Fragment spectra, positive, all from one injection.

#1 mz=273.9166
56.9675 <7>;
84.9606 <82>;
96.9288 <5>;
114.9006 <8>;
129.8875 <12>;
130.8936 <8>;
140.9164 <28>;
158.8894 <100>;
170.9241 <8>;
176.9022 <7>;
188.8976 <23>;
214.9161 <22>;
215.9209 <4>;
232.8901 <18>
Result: Likely inorganic or metal-containing ion. (p = 0.80). Observed at 14.2 min.

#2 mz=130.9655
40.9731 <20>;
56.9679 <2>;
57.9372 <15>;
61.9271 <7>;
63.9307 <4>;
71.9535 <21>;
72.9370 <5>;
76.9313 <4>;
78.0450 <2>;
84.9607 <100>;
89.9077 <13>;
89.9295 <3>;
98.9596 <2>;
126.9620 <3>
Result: Likely inorganic or metal-containing ion. (p = 0.80). Observed at 14.2 min.

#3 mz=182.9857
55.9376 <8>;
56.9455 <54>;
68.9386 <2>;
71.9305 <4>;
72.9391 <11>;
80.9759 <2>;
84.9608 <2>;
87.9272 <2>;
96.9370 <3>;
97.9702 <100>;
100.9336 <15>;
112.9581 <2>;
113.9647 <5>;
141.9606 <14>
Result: Probably not a sample metabolite as such: iron adduct ion, FeC5H7N2O2+. (p = 0.81). Observed at 14.2 min.

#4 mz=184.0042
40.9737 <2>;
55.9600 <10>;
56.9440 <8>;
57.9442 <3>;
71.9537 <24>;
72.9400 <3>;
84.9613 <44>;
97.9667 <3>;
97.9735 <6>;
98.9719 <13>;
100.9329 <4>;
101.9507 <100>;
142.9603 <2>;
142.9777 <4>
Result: Likely inorganic or metal-containing ion. (p = 0.80). Observed at 14.2 min.

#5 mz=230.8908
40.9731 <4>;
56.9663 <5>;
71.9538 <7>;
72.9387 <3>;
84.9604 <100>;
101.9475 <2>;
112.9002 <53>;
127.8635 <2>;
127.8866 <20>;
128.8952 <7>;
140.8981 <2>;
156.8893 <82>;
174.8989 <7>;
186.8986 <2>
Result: Likely inorganic or metal-containing ion. (p = 0.80). Observed at 14.2 min.

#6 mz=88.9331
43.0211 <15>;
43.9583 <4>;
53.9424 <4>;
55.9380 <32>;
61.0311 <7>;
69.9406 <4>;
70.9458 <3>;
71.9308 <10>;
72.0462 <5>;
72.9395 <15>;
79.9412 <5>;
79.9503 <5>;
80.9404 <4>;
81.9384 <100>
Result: Likely inorganic or metal-containing ion. (p = 0.80). Observed at 14.3 min.

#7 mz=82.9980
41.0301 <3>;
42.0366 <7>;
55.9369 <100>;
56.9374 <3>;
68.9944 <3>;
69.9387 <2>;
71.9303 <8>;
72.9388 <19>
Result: Likely inorganic or metal-containing ion. (p = 0.80). Observed at 14.2 min.

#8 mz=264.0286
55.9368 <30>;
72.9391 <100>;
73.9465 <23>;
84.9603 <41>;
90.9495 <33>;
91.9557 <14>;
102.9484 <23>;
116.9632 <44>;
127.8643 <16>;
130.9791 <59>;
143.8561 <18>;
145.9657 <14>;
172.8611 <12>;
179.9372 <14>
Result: Likely inorganic or metal-containing ion. (p = 0.80). Observed at 14.3 min.

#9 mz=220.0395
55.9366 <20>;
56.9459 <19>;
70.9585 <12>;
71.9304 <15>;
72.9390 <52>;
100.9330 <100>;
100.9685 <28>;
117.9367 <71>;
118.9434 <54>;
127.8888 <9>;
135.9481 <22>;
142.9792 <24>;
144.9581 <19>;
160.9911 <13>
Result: Likely inorganic or metal-containing ion. (p = 0.80). Observed at 14.3 min.

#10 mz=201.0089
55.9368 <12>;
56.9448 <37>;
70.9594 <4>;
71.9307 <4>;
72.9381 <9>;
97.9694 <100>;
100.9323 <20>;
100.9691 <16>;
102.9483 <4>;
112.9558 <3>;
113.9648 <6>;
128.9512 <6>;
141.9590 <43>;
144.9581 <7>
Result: Likely inorganic or metal-containing ion. (p = 0.80). Observed at 14.4 min.

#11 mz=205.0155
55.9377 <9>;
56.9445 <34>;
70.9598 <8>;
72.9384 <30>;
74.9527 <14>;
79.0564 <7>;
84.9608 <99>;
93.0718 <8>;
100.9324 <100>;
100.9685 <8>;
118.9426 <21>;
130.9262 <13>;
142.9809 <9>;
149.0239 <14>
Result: Likely inorganic or metal-containing ion. (p = 0.80). Observed at 14.3 min.

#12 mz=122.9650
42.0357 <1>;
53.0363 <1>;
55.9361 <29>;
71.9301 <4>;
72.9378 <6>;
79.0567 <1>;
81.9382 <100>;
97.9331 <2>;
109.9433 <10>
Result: Likely inorganic or metal-containing ion. (p = 0.80). Observed at 14.2 min.

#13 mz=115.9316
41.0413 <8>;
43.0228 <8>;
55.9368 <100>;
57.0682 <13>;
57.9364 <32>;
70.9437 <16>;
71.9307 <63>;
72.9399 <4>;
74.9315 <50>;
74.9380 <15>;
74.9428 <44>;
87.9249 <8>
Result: Likely inorganic or metal-containing ion. (p = 0.80). Observed at 14.3 min.

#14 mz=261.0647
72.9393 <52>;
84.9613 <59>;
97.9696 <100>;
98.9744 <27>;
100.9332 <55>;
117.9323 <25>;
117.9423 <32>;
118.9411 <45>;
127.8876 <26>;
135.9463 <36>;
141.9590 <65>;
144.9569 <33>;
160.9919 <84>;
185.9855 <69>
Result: Likely inorganic or metal-containing ion. (p = 0.80). Observed at 14.3 min.

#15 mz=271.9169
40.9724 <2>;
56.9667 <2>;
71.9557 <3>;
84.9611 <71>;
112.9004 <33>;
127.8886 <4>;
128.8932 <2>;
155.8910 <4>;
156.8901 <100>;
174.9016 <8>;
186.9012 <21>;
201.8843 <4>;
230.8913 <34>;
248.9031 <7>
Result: Likely inorganic or metal-containing ion. (p = 0.80). Observed at 14.2 min.

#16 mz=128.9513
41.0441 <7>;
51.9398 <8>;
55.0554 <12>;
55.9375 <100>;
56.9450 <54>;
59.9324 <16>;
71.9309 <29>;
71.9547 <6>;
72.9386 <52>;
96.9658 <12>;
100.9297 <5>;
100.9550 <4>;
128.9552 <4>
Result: Likely inorganic or metal-containing ion. (p = 0.80). Observed at 14.3 min.

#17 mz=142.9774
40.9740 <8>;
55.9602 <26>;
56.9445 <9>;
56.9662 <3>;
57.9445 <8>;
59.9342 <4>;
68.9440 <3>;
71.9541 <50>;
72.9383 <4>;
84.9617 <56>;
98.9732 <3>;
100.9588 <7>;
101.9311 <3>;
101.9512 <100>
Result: Likely inorganic or metal-containing ion. (p = 0.80). Observed at 14.2 min.

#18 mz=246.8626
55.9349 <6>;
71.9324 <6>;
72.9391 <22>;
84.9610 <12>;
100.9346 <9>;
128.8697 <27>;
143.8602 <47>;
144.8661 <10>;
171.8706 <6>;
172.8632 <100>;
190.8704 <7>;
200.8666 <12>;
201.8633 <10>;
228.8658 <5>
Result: Likely inorganic or metal-containing ion. (p = 0.80). Observed at 14.3 min.

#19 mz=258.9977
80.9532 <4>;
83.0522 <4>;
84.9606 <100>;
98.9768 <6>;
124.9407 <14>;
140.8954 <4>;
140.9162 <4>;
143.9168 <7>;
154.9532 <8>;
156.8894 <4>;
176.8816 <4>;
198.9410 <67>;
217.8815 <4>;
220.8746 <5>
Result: Likely inorganic or metal-containing ion. (p = 0.80). Observed at 14.2 min.

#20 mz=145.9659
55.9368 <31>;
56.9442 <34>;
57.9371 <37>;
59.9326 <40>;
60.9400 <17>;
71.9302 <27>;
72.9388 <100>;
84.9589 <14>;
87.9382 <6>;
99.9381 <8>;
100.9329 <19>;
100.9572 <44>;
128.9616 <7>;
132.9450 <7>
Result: Likely inorganic or metal-containing ion. (p = 0.80). Observed at 14.3 min.

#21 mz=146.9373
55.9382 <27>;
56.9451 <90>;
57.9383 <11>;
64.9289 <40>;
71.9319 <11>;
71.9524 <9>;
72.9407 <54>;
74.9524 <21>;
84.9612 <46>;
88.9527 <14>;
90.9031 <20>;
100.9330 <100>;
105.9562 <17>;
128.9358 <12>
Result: Likely inorganic or metal-containing ion. (p = 0.80). Observed at 14.2 min.

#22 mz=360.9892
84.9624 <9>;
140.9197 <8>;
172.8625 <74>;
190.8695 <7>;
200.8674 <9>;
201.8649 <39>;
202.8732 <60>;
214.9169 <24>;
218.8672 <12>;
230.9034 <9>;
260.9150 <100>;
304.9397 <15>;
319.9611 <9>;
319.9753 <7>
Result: Likely inorganic or metal-containing ion. (p = 0.80). Observed at 14.3 min.

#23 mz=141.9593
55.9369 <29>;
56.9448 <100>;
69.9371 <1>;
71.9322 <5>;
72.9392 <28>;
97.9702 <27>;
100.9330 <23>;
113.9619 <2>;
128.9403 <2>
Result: Likely inorganic or metal-containing ion. (p = 0.80). Observed at 14.2 min.

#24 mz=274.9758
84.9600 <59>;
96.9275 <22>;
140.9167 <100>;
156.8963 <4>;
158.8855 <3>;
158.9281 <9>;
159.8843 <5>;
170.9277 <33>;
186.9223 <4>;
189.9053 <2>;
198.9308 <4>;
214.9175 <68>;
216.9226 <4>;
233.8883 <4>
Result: Likely inorganic or metal-containing ion. (p = 0.80). Observed at 14.2 min.

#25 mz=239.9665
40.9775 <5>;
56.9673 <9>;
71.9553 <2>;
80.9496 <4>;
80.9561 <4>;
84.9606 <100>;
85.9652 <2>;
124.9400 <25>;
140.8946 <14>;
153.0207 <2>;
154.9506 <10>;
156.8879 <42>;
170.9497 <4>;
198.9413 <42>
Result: Likely inorganic or metal-containing ion. (p = 0.80). Observed at 14.2 min.

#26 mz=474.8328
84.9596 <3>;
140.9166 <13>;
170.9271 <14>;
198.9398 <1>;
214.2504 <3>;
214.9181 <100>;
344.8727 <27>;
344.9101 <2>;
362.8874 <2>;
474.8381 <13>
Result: Likely inorganic or metal-containing ion. (p = 0.80). Observed at 14.2 min.

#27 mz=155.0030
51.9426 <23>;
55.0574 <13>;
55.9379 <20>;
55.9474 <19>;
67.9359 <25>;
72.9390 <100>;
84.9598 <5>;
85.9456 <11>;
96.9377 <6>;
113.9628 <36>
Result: Likely inorganic or metal-containing ion. (p = 0.80). Observed at 14.3 min.

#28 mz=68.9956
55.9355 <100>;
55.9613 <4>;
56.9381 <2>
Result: Likely inorganic or metal-containing ion. This scan alone may not settle the call. (p = 0.77). Observed at 14.3 min.

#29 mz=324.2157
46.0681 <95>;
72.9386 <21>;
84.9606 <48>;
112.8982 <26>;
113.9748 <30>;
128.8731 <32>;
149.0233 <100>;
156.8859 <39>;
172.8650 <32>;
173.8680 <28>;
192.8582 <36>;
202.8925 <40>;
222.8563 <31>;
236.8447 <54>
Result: Best ion formula, uncertain: C18H30NO4+. This scan alone may not settle the call. Much of the strong signal is not assigned to this ion. Observed at 14.3 min.

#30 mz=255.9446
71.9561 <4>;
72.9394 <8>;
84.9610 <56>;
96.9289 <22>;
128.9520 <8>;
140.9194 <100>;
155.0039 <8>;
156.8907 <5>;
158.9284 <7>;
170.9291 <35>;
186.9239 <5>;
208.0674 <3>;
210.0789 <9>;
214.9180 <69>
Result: Likely inorganic or metal-containing ion. (p = 0.80). Observed at 14.2 min.

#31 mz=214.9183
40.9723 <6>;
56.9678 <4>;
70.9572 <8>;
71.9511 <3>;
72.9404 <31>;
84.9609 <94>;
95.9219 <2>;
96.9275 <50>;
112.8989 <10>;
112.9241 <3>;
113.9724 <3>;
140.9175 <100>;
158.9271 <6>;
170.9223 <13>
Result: Likely inorganic or metal-containing ion. (p = 0.80). Observed at 14.2 min.

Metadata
Source given for the study: unidentified soil organisms
Acquired on: TripleTOF 5600
Material: soil
Method: positive mode, TripleTOF 5600
Title: Nitrogen deposition soil samples
